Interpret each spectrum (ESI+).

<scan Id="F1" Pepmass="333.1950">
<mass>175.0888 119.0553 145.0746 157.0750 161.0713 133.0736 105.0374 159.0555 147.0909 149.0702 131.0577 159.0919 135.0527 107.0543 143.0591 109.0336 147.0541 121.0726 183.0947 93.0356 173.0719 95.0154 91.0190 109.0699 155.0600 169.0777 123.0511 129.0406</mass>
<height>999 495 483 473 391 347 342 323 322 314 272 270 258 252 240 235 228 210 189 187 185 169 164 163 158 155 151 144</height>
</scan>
No confident match or formula. tR 1.7 min.

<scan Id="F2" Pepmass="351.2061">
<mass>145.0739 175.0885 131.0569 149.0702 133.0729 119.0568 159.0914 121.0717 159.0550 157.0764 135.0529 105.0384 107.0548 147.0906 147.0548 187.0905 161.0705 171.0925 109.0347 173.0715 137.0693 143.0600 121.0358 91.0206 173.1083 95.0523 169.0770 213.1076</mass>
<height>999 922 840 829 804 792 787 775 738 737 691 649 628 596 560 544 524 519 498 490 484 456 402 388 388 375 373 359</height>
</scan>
Small ions: 157.0764 C10H9N2+, 143.0600 C9H7N2+. tR 1.7 min.

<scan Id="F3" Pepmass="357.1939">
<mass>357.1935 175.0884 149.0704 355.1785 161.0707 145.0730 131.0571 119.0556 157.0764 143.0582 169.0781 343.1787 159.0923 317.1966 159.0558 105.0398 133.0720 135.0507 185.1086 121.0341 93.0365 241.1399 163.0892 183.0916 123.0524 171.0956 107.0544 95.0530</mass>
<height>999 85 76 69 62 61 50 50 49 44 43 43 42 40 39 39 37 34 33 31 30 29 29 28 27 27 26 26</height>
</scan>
Small ions: 157.0764 C10H9N2+. Candidate ion formulas, none certain: C17H30N2O4P+ (score 0.46, explains 64%). tR 1.7 min.

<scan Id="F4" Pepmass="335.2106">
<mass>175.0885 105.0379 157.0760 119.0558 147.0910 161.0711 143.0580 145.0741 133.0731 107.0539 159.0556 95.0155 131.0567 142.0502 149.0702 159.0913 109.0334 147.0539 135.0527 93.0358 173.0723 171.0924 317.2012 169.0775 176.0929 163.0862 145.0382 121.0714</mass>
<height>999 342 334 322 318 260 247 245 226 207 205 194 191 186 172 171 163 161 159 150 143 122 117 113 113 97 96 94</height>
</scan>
Small ions: 157.0760 C10H9N2+. tR 1.8 min.

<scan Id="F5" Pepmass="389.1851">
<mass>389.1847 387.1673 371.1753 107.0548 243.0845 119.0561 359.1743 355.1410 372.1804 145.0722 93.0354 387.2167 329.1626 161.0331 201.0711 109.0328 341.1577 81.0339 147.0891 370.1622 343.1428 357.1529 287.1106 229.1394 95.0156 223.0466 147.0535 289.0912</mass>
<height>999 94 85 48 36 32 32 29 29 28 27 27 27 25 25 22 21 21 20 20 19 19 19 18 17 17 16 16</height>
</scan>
Precursor loses CH2O to 359.1743, C2H6O to 343.1428, C2H4O2 to 329.1626. Small ions: 81.0339 C5H5O+. tR 1.8 min.

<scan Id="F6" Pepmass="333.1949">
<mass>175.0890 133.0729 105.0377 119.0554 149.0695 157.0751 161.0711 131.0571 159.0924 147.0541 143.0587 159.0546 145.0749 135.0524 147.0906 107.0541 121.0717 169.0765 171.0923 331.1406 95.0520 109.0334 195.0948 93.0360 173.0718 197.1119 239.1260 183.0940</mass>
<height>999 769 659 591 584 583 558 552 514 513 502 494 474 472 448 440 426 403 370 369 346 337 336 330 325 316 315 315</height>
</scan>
Small ions: 171.0923 C11H11N2+, 169.0765 C11H9N2+. tR 1.8 min.

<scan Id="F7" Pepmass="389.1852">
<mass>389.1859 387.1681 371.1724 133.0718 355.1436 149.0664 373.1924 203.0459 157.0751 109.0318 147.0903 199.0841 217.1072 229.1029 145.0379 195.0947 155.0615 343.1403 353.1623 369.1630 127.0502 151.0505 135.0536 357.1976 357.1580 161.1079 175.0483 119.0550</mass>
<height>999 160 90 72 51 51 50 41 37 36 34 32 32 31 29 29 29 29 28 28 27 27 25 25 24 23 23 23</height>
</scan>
Precursor loses CH4O to 357.1580, 2 H2O to 353.1623. Small ions: 161.1079 C10H13N2+, 127.0502 C5H7N2O2+. tR 1.8 min.

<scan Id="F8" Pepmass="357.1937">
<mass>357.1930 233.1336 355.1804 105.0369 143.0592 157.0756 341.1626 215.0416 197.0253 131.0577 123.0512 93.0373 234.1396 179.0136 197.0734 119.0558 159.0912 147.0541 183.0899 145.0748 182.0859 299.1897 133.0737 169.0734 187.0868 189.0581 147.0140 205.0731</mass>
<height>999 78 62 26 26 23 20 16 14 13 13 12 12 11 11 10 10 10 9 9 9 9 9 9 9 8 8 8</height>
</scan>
Small ions: 157.0756 C10H9N2+. tR 1.9 min.

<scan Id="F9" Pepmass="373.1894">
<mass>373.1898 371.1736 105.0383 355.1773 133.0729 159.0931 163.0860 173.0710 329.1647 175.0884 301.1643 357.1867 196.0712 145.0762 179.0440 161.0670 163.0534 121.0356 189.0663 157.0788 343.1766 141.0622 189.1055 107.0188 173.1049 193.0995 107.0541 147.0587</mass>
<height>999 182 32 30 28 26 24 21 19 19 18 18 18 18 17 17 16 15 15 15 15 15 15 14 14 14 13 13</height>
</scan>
Precursor loses H2O to 355.1773. Small ions: 145.0762 C9H9N2+. tR 1.9 min.

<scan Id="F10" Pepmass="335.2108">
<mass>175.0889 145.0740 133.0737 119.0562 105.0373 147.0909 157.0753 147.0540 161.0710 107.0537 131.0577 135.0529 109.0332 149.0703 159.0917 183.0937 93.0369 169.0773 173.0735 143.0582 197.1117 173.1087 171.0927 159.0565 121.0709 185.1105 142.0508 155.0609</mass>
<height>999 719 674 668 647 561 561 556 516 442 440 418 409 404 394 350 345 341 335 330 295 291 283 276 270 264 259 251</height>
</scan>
Small ions: 155.0609 C10H7N2+. tR 1.9 min.

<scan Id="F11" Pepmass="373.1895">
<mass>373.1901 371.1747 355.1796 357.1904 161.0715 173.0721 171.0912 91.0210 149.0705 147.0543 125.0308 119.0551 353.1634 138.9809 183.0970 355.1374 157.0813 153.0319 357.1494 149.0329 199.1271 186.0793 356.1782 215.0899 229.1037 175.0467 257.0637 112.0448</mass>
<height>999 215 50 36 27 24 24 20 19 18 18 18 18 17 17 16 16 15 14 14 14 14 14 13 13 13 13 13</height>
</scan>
Small ions: 171.0912 C11H11N2+. tR 1.9 min.

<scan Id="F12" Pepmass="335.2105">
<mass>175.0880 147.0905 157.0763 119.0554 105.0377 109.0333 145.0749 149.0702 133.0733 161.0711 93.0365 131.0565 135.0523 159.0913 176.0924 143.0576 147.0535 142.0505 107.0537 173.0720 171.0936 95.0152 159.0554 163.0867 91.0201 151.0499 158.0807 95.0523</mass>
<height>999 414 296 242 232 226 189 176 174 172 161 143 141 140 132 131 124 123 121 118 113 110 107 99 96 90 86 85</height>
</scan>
Small ions: 157.0763 C10H9N2+. tR 1.9 min.

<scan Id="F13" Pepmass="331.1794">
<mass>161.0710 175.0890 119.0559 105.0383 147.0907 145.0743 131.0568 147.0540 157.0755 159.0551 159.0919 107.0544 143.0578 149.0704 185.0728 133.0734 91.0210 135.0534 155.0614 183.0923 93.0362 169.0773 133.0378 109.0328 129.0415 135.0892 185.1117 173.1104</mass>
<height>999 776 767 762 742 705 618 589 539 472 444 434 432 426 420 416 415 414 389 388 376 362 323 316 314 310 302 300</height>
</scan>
Small ions: 157.0755 C10H9N2+. tR 1.9 min.

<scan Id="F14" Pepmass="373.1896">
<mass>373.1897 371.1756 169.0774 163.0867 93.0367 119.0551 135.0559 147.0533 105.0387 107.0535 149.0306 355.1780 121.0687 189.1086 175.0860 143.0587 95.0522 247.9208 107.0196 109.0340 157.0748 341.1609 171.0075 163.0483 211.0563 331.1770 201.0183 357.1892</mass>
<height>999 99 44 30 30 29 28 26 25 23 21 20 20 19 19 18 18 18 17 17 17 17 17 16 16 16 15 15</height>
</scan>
Precursor loses H2O to 355.1780. tR 1.9 min.

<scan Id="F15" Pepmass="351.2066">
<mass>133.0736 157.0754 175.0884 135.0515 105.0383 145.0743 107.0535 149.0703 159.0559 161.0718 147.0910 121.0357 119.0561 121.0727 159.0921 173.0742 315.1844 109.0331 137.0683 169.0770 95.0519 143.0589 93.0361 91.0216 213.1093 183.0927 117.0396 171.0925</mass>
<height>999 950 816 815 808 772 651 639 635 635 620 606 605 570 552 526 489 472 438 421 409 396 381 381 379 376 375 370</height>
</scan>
Precursor loses 2 H2O to 315.1844. Small ions: 157.0754 C10H9N2+. tR 2.0 min.

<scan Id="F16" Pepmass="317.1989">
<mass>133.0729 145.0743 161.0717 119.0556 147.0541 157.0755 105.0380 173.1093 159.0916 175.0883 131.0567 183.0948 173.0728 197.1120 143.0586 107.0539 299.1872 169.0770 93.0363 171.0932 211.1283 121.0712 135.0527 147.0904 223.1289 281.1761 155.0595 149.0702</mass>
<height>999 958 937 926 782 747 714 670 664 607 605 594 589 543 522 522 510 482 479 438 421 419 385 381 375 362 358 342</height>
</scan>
Precursor loses H2O to 299.1872, 2 H2O to 281.1761. Small ions: 157.0755 C10H9N2+. tR 2.0 min.

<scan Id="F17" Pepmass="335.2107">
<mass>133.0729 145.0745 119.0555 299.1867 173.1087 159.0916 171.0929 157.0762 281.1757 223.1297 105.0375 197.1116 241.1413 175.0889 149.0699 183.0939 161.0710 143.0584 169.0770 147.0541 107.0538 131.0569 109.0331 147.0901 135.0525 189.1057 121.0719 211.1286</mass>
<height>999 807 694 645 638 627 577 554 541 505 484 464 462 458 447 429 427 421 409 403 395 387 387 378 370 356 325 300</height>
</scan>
Small ions: 157.0762 C10H9N2+. tR 2.0 min.

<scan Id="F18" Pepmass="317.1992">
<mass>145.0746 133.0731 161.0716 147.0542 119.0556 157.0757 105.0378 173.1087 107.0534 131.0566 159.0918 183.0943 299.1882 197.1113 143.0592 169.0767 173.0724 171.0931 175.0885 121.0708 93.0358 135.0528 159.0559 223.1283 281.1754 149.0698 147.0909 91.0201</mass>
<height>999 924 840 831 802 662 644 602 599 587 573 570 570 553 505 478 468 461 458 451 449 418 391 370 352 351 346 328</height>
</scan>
Precursor loses H2O to 299.1882. Small ions: 157.0757 C10H9N2+. tR 2.0 min.

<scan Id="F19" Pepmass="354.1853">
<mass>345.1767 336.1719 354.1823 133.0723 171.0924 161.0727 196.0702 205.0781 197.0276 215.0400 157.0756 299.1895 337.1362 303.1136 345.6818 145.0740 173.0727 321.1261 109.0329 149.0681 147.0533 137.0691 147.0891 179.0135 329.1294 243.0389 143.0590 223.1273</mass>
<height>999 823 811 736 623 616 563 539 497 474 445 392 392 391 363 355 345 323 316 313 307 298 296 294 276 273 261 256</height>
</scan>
Unknown. tR 2.1 min.

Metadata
Source: Sarcophyton trocheliophorum
Acquired on: maXis
Preparation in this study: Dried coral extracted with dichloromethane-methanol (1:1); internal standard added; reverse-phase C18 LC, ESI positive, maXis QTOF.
Sample: method: C18 reverse phase, ESI positive, maXis; extract: dichloromethane-methanol (1:1); latitude and longitude as deposited: 7.31 N, 134.52 E; material: soft coral tissue, dried
Title: Sarcophyton coral samples from Palau
